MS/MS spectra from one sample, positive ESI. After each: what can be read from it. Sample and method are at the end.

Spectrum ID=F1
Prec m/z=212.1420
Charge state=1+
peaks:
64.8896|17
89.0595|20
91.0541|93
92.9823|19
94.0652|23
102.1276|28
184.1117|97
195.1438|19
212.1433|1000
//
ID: Best ion formula, uncertain: C15H18N+. A better scan would help confirm this. Estimated probability 0.66. tR 12.8 min.
Structure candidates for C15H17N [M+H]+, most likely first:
- benethamine, c1ccc(CCNCc2ccccc2)cc1 (15%)
- other (85%)
Assigned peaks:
- m/z 212.1433 C15H18N+ (precursor)
- m/z 184.1117 C13H14N+ (C2H4 lost)
- m/z 94.0652 C6H8N+
- m/z 91.0541 C7H7+

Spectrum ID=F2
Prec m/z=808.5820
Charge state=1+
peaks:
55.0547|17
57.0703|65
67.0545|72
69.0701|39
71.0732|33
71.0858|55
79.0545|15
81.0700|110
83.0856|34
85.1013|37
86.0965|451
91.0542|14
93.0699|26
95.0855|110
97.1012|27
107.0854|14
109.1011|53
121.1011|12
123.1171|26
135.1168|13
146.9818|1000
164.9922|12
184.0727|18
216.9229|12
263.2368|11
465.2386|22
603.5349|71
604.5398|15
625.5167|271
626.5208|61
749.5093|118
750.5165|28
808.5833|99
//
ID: Best ion formula, uncertain: C44H84NNaO8P+. Class: Glycerophospholipids. Estimated probability 0.77. tR 12.8 min.
Assigned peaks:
- m/z 808.5833 C44H84NNaO8P+ (precursor)
- m/z 749.5093 C41H75NaO8P+ (C3H9N lost)
- m/z 146.9818 C2H5NaO4P+
- m/z 109.1011 C8H13+
- m/z 95.0855 C7H11+
- m/z 86.0965 C5H12N+
- m/z 81.0700 C6H9+
- m/z 71.0858 C5H11+
- m/z 67.0545 C5H7+
- m/z 57.0703 C4H9+

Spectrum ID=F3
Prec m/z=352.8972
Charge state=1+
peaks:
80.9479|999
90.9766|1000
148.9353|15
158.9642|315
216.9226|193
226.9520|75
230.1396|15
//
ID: Reads as inorganic or metal-containing ion. Estimated probability 0.80. tR 12.8 min.

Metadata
Organism: Homo sapiens
Mass spectrometer: Q Exactive
Extract: 80% ethanol
Dose: dilution factor 125
Method: Luna 1.6 um C18 Polar
Material: serum (NIST SRM 1950)
Dataset: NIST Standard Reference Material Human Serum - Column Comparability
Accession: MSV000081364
